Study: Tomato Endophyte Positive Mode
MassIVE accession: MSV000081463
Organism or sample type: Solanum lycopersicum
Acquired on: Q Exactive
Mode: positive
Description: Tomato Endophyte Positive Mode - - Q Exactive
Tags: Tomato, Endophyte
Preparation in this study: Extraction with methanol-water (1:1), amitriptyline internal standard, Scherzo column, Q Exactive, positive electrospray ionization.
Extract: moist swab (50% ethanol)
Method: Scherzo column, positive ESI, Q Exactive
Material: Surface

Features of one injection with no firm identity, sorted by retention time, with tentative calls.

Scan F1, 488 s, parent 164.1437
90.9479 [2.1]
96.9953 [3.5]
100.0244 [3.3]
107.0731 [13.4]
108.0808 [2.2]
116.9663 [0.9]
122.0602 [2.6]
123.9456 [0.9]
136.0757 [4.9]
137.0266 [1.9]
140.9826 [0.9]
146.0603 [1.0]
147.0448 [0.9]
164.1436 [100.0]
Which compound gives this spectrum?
Tentative composition C11H18N+.

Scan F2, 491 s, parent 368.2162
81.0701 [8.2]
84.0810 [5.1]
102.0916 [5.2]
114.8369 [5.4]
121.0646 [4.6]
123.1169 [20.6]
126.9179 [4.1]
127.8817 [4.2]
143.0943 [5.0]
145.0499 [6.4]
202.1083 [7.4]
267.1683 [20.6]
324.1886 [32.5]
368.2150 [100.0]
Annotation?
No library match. No formula scored well. By mass alone: 145.0499 C6H9O4+, 123.1169 C9H15+, 102.0916 C5H12NO+, 84.0810 C5H10N+, 81.0701 C6H9+. Commonly read as 84.0810 (lysine or pipecolate immonium), though other structures fit.

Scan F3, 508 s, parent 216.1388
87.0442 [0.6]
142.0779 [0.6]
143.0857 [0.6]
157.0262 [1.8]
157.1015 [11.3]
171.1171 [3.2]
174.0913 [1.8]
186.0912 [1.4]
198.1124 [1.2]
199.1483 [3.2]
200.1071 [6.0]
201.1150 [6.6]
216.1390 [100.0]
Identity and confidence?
Likely formula C14H17NO ([M+H]+, ion C14H18NO+). Estimated probability 0.84.
Assigned peaks: m/z 143.0857 C11H11+ (loss of C3H7NO); m/z 157.1015 C12H13+ (loss of C2H5NO); m/z 171.1171 C13H15+ (loss of CH3NO); m/z 174.0913 C11H12NO+ (loss of C3H6); m/z 186.0912 C12H12NO+ (loss of C2H6); m/z 200.1071 C13H14NO+ (loss of CH4); m/z 201.1150 C13H15NO+•; m/z 216.1390 precursor

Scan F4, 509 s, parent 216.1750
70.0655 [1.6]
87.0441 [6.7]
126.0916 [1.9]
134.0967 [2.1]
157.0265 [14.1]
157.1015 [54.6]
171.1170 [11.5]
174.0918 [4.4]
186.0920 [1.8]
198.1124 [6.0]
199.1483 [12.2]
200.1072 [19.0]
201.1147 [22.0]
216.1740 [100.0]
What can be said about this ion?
Tentative composition C15H22N+. Estimated probability 0.73.
Assigned peaks: m/z 157.1015 C12H13+ (loss of C3H9N); m/z 171.1170 C13H15+ (loss of C2H7N); m/z 199.1483 C15H19+ (loss of NH3); m/z 216.1740 precursor

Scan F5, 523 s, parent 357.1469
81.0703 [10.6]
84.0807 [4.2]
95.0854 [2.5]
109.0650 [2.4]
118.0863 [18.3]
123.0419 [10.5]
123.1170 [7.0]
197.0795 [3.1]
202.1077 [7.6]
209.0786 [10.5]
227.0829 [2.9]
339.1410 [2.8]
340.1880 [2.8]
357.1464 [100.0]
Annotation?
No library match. No formula scored well. By mass alone: 123.1170 C9H15+, 118.0863 C5H12NO2+, 109.0650 C7H9O+, 95.0854 C7H11+, 84.0807 C5H10N+, 81.0703 C6H9+. Commonly read as 84.0807 (lysine or pipecolate immonium), though other structures fit.

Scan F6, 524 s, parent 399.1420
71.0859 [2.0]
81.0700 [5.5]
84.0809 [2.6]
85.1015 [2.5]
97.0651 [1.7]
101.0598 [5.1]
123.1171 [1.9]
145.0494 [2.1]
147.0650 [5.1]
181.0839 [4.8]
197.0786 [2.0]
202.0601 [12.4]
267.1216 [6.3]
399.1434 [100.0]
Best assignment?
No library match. No formula scored well. By mass alone: 123.1171 C9H15+, 101.0598 C5H9O2+, 97.0651 C6H9O+, 85.1015 C6H13+, 84.0809 C5H10N+, 81.0700 C6H9+, 71.0859 C5H11+. Commonly read as 84.0809 (lysine or pipecolate immonium), though other structures fit.

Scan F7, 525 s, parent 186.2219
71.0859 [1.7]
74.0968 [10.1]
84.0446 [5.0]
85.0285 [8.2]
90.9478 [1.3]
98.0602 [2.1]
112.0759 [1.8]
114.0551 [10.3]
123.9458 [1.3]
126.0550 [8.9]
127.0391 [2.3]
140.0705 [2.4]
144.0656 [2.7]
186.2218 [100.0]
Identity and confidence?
Tentative composition C12H28N+. A better scan would help confirm this.

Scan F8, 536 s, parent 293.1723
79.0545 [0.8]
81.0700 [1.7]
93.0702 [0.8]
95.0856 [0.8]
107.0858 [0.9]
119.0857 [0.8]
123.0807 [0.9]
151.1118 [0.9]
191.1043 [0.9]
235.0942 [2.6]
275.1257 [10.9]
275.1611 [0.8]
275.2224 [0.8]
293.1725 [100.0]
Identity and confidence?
Likely formula C15H26O4 ([M+Na]+, ion C15H26NaO4+).

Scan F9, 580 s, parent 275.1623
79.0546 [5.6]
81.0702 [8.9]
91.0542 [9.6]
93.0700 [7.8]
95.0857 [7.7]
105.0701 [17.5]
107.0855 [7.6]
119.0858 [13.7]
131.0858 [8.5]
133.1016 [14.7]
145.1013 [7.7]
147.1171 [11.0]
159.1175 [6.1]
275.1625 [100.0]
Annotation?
Tentative composition C15H24NaO3+. Estimated probability 0.78.
Assigned peaks: m/z 79.0546 C6H7+ (loss of C9H17NaO3); m/z 81.0702 C6H9+ (loss of C9H15NaO3); m/z 91.0542 C7H7+ (loss of C8H17NaO3); m/z 93.0700 C7H9+ (loss of C8H15NaO3); m/z 95.0857 C7H11+ (loss of C8H13NaO3); m/z 105.0701 C8H9+ (loss of C7H15NaO3); m/z 107.0855 C8H11+ (loss of C7H13NaO3); m/z 119.0858 C9H11+ (loss of C6H13NaO3); m/z 131.0858 C10H11+ (loss of C5H13NaO3); m/z 133.1016 C10H13+ (loss of C5H11NaO3); m/z 145.1013 C11H13+ (loss of C4H11NaO3); m/z 147.1171 C11H15+ (loss of C4H9NaO3); m/z 159.1175 C12H15+ (loss of C3H9NaO3); m/z 275.1625 precursor

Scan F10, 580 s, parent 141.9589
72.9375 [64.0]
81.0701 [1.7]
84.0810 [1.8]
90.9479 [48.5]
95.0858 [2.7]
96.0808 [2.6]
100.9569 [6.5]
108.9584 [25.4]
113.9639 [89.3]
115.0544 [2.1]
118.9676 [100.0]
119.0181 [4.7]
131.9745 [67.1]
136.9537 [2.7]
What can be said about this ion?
Likely inorganic or metal-containing ion. Estimated probability 0.80.

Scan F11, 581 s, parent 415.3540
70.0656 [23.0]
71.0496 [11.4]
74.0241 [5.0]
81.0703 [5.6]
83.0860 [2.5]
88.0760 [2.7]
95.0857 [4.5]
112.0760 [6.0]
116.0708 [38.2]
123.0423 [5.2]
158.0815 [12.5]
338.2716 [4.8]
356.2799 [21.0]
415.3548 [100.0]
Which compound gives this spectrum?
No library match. Formula candidates: C23H47N2O4+, score 0.39. Neutral losses: C3H9N to 356.2799. By mass alone: 158.0815 C7H12NO3+, 116.0708 C5H10NO2+, 112.0760 C6H10NO+, 95.0857 C7H11+, 88.0760 C4H10NO+, 83.0860 C6H11+, 81.0703 C6H9+, 74.0241 C2H4NO2+, 71.0496 C4H7O+, 70.0656 C4H8N+. Commonly read as 70.0656 (proline immonium), though other structures fit.

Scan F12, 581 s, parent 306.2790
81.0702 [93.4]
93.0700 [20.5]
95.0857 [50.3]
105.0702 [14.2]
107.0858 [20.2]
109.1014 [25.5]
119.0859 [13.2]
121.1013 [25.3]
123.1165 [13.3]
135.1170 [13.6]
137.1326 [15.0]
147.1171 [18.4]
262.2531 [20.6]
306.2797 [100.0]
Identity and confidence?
Tentatively the lipid FA 20:3 amide (C20H35NO, [M+H]+). Estimated probability 0.61.
Assigned peaks: m/z 81.0702 C6H9+; m/z 93.0700 C7H9+; m/z 95.0857 C7H11+; m/z 105.0702 C8H9+; m/z 107.0858 C8H11+ (loss of C12H25NO); m/z 109.1014 C8H13+ (loss of C12H23NO); m/z 119.0859 C9H11+ (loss of C11H25NO); m/z 121.1013 C9H13+ (loss of C11H23NO); m/z 123.1165 C9H15+ (loss of C11H21NO); m/z 135.1170 C10H15+ (loss of C10H21NO); m/z 137.1326 C10H17+ (loss of C10H19NO); m/z 147.1171 C11H15+ (loss of C9H21NO); m/z 262.2531 C18H32N+ (loss of C2H4O); m/z 306.2797 precursor

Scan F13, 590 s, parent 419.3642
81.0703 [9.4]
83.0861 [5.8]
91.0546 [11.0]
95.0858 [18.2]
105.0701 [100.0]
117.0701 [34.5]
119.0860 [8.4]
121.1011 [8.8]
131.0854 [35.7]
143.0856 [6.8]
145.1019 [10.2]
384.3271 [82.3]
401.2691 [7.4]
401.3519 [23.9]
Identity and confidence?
Likely formula C26H46N2O2 ([M+H]+, ion C26H47N2O2+). Estimated probability 0.83.
Assigned peaks: m/z 81.0703 C6H9+; m/z 83.0861 C6H11+; m/z 91.0546 C7H7+; m/z 95.0858 C7H11+; m/z 105.0701 C8H9+; m/z 117.0701 C9H9+; m/z 119.0860 C9H11+; m/z 121.1011 C9H13+; m/z 131.0854 C10H11+; m/z 143.0856 C11H11+; m/z 145.1019 C11H13+; m/z 384.3271 C26H42NO+ (loss of H2O + NH3); m/z 401.3519 C26H45N2O+ (loss of H2O)

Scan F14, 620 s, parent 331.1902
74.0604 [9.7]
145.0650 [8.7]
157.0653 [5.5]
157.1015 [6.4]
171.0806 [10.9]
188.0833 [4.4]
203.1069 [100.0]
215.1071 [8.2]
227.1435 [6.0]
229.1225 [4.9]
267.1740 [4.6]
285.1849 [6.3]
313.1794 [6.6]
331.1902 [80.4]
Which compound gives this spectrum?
[M+H]+ of C20H26O4; a weak lead is 15-Hydroxy-7-oxodehydroabietic acid, CC(C)(O)c1ccc2c(c1)C(=O)CC1C(C)(C(=O)O)CCCC21C or something close to it. Estimated probability 0.56.
Assigned peaks: m/z 145.0650 C10H9O+ (loss of C10H18O3); m/z 157.0653 C11H9O+ (loss of C9H18O3); m/z 157.1015 C12H13+ (loss of C8H14O4); m/z 171.0806 C12H11O+ (loss of C8H16O3); m/z 203.1069 C13H15O2+ (loss of C7H12O2); m/z 215.1071 C14H15O2+ (loss of C6H12O2); m/z 227.1435 C16H19O+ (loss of C4H8O3); m/z 229.1225 C15H17O2+ (loss of C5H10O2); m/z 267.1740 C19H23O+ (loss of CH2O2 + H2O); m/z 285.1849 C19H25O2+ (loss of CH2O2); m/z 313.1794 C20H25O3+ (loss of H2O); m/z 331.1902 precursor
Chance of each structure for C20H26O4 [M+H]+: 15-Hydroxy-7-oxodehydroabietic acid, CC(C)(O)c1ccc2c(c1)C(=O)CC1C(C)(C(=O)O)CCCC21C 40%; other 60%

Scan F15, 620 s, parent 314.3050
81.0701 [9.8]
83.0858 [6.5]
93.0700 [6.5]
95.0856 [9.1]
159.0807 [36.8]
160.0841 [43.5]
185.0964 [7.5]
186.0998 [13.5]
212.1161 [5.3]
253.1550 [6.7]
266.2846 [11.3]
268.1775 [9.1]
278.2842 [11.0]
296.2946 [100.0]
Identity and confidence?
Likely formula C19H39NO2 ([M+H]+, ion C19H40NO2+). Estimated probability 0.78.
Assigned peaks: m/z 81.0701 C6H9+; m/z 83.0858 C6H11+; m/z 93.0700 C7H9+; m/z 95.0856 C7H11+; m/z 266.2846 C18H36N+ (loss of CH4O2); m/z 278.2842 C19H36N+ (loss of 2 H2O); m/z 296.2946 C19H38NO+ (loss of H2O)

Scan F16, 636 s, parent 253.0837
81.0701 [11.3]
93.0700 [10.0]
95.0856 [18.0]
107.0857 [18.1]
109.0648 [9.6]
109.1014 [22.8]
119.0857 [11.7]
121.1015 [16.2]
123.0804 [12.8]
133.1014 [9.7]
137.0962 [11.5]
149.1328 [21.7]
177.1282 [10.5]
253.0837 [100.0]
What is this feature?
Ion formula C14H14NaO3+; adduct and structure open. This ion alone may not settle the call. Estimated probability 0.96.
Assigned peaks: m/z 81.0701 C6H9+ (loss of C8H5NaO3); m/z 93.0700 C7H9+ (loss of C7H5NaO3); m/z 95.0856 C7H11+ (loss of C7H3NaO3); m/z 107.0857 C8H11+ (loss of C6H3NaO3); m/z 109.0648 C7H9O+ (loss of C7H5NaO2); m/z 119.0857 C9H11+ (loss of C5H3NaO3); m/z 123.0804 C8H11O+ (loss of C6H3NaO2); m/z 133.1014 C10H13+ (loss of C4HNaO3); m/z 253.0837 precursor

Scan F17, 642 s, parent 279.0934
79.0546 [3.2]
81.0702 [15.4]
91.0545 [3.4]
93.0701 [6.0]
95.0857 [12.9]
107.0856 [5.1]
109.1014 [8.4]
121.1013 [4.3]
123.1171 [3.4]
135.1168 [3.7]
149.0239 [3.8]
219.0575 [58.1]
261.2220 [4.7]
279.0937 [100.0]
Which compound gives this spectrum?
Ion formula C18H16OP+; adduct and structure open.

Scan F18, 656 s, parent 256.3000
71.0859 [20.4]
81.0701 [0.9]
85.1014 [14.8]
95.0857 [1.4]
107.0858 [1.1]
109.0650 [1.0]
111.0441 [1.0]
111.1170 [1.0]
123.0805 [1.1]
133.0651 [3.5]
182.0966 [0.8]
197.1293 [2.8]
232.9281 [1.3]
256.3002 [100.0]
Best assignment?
Tentative composition C17H38N+. This spectrum alone may not be enough to confirm it. Estimated probability 0.70.
Assigned peaks: m/z 71.0859 C5H11+ (loss of C12H27N); m/z 85.1014 C6H13+ (loss of C11H25N); m/z 111.1170 C8H15+ (loss of C9H23N); m/z 256.3002 precursor
Chance of each structure for C17H38N [M]+: Trimethyltetradecylammonium, CCCCCCCCCCCCCC[N+](C)(C)C 45%; other 55%

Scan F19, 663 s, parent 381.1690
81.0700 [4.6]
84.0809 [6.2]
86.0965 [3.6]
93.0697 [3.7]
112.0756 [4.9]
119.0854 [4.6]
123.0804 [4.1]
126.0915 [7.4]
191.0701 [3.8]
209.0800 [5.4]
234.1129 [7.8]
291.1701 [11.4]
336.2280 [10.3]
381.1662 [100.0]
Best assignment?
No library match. No formula scored well. By mass alone: 126.0915 C7H12NO+, 123.0804 C8H11O+, 119.0854 C9H11+, 93.0697 C7H9+, 86.0965 C5H12N+, 84.0809 C5H10N+, 81.0700 C6H9+. Commonly read as 86.0965 (leucine or isoleucine immonium), 84.0809 (lysine or pipecolate immonium), though other structures fit.

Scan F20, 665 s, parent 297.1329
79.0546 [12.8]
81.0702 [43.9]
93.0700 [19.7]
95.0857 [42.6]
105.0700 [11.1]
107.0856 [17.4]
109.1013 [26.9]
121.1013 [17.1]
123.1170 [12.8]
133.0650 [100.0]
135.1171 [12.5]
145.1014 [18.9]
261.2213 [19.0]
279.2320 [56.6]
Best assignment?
Likely formula C15H20O6 ([M+H]+, ion C15H21O6+). Estimated probability 0.72.
Assigned peaks: m/z 79.0546 C6H7+; m/z 81.0702 C6H9+; m/z 93.0700 C7H9+; m/z 95.0857 C7H11+; m/z 105.0700 C8H9+ (loss of C7H12O6); m/z 107.0856 C8H11+ (loss of C7H10O6); m/z 109.1013 C8H13+ (loss of C7H8O6); m/z 121.1013 C9H13+ (loss of C6H8O6); m/z 123.1170 C9H15+ (loss of C6H6O6); m/z 133.0650 C9H9O+ (loss of C6H12O5); m/z 135.1171 C10H15+ (loss of C5H6O6); m/z 145.1014 C11H13+ (loss of C4H8O6)

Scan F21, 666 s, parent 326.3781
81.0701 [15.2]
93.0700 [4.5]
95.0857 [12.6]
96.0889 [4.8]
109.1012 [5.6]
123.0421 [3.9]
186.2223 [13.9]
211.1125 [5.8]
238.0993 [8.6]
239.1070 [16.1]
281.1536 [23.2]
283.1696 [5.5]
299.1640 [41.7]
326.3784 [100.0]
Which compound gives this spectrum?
Tentative composition C22H48N+. A better scan would help confirm this.

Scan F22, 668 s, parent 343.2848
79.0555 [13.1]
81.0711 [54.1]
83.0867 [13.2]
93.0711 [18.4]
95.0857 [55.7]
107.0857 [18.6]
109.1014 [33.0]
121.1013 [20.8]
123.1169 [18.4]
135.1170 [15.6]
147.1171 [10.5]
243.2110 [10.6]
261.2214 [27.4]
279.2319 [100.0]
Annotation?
Likely formula C20H38O4 ([M+H]+, ion C20H39O4+). Class: Fatty Acyls. Estimated probability 0.78.
Assigned peaks: m/z 95.0857 C7H11+; m/z 107.0857 C8H11+; m/z 109.1014 C8H13+; m/z 121.1013 C9H13+; m/z 123.1169 C9H15+; m/z 135.1170 C10H15+; m/z 147.1171 C11H15+ (loss of C9H24O4); m/z 243.2110 C18H27+ (loss of C2H12O4); m/z 261.2214 C18H29O+ (loss of C2H10O3); m/z 279.2319 C18H31O2+ (loss of C2H8O2)

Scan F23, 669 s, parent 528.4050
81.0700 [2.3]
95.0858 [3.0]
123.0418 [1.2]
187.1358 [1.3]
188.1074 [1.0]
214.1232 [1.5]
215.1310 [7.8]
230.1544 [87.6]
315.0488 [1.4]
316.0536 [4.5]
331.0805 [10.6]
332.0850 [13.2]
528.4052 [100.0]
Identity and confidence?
Tentative composition C33H54NO4+. Estimated probability 0.57.
Assigned peaks: m/z 230.1544 C15H20NO+; m/z 528.4052 precursor

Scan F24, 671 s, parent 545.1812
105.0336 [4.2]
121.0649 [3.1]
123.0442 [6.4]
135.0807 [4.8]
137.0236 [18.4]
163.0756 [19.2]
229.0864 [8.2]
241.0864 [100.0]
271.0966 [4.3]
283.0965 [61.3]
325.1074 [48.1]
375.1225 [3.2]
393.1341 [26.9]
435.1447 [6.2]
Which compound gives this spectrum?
Tentative composition C31H29O9+. Estimated probability 0.77.
Assigned peaks: m/z 105.0336 C7H5O+; m/z 123.0442 C7H7O2+; m/z 135.0807 C9H11O+; m/z 137.0236 C7H5O3+; m/z 163.0756 C10H11O2+; m/z 229.0864 C14H13O3+; m/z 241.0864 C15H13O3+; m/z 271.0966 C16H15O4+; m/z 283.0965 C17H15O4+; m/z 325.1074 C19H17O5+; m/z 393.1341 C23H21O6+ (loss of C8H8O3); m/z 435.1447 C25H23O7+ (loss of C6H6O2)

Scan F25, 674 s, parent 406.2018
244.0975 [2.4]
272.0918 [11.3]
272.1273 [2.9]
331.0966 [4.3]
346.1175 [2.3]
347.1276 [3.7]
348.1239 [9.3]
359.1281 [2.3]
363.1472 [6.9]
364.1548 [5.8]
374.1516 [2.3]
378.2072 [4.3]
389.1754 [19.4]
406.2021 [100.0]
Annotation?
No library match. Formula candidates: C25H28NO4+, score 0.87; C17H32N3O6S+, score 0.12. If C25H28NO4+: main product ions: 389.1754 C25H25O4+, 378.2072 C24H28NO3+, 364.1548 C22H22NO4+, 348.1239 C21H18NO4+, 347.1276 C22H19O4+, 272.0918 C15H14NO4+, 244.0975 C14H14NO3+. Neutral losses: NH3 to 389.1754, CO to 378.2072, C3H6 to 364.1548, C3H9N to 347.1276.

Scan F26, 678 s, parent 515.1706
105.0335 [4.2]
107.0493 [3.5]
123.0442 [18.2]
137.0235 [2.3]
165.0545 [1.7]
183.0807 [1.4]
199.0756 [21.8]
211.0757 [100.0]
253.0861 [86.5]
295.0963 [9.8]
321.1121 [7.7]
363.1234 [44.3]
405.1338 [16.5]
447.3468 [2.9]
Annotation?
Tentative composition C30H27O8+. Estimated probability 0.65.
Assigned peaks: m/z 105.0335 C7H5O+; m/z 123.0442 C7H7O2+; m/z 199.0756 C13H11O2+; m/z 211.0757 C14H11O2+; m/z 253.0861 C16H13O3+; m/z 295.0963 C18H15O4+; m/z 321.1121 C20H17O4+ (loss of C10H10O4); m/z 363.1234 C22H19O5+ (loss of C8H8O3); m/z 405.1338 C24H21O6+ (loss of C6H6O2)
Chance of each structure for C30H26O8 [M+H]+: littorachalcone, O=C(CCc1ccc(Oc2ccc(CCC(=O)c3ccc(O)cc3O)cc2O)cc1)c1ccc(O)cc1O 8%; CC#CC1(OC(=O)c2ccccc2)C(COC(=O)c2ccccc2)OC(C)(O)C1OC(=O)c1ccccc1 6%; Oc1ccc(C2Oc3cc(O)ccc3CC2Oc2cc(O)cc(C3Oc4cccc(O)c4CC3O)c2)cc1 5%; other 81%

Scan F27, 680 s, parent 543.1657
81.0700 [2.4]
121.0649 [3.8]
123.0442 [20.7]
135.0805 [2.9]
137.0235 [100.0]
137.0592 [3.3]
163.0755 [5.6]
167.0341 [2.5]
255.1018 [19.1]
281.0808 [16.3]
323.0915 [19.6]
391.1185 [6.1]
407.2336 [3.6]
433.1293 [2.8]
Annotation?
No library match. Formula candidates: C31H27O9+, score 0.67. If right, neutral C31H26O9, [M+H]+. If C31H27O9+: fragments: 391.1185 C23H19O6+, 323.0915 C19H15O5+, 281.0808 C17H13O4+, 255.1018 C16H15O3+, 163.0755 C10H11O2+, 137.0235 C7H5O3+, 123.0442 C7H7O2+.

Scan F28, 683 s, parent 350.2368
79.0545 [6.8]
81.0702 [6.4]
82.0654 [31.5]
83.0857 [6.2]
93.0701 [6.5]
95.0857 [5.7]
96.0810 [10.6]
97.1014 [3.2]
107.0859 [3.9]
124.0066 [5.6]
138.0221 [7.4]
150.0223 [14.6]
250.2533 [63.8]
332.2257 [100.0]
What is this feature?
Likely formula C17H35NO4S ([M+H]+, ion C17H36NO4S+). Estimated probability 0.89.
Assigned peaks: m/z 79.0545 C6H7+; m/z 81.0702 C6H9+; m/z 82.0654 C5H8N+; m/z 83.0857 C6H11+; m/z 93.0701 C7H9+; m/z 95.0857 C7H11+; m/z 96.0810 C6H10N+; m/z 124.0066 C2H6NO3S+; m/z 138.0221 C3H8NO3S+; m/z 150.0223 C4H8NO3S+; m/z 250.2533 C17H32N+ (loss of H4O4S); m/z 332.2257 C17H34NO3S+ (loss of H2O)

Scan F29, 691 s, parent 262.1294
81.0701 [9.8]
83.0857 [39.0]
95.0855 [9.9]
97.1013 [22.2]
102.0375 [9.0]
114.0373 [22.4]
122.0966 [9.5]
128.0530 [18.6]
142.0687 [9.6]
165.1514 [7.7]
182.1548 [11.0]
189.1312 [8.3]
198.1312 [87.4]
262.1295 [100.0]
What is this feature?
Likely Camelinin, C[S+]([O-])CCCCCCCCCCN=C=S or a close isomer (C12H23NOS2, [M+H]+). Estimated probability 0.72.
Assigned peaks: m/z 81.0701 C6H9+ (loss of C6H15NOS2); m/z 83.0857 C6H11+ (loss of C6H13NOS2); m/z 95.0855 C7H11+ (loss of C5H13NOS2); m/z 97.1013 C7H13+ (loss of C5H11NOS2); m/z 102.0375 C4H8NS+ (loss of C8H16OS); m/z 114.0373 C5H8NS+ (loss of C7H16OS); m/z 122.0966 C8H12N+ (loss of C4H12OS2); m/z 128.0530 C6H10NS+ (loss of C6H14OS); m/z 142.0687 C7H12NS+ (loss of C5H12OS); m/z 182.1548 C11H20NO+ (loss of CH4S2); m/z 189.1312 C10H21OS+ (loss of C2H3NS); m/z 198.1312 C11H20NS+ (loss of CH4OS); m/z 262.1295 precursor
Chance of each structure for C12H23NOS2 [M+H]+: Camelinin, C[S+]([O-])CCCCCCCCCCN=C=S 72%; other 28%
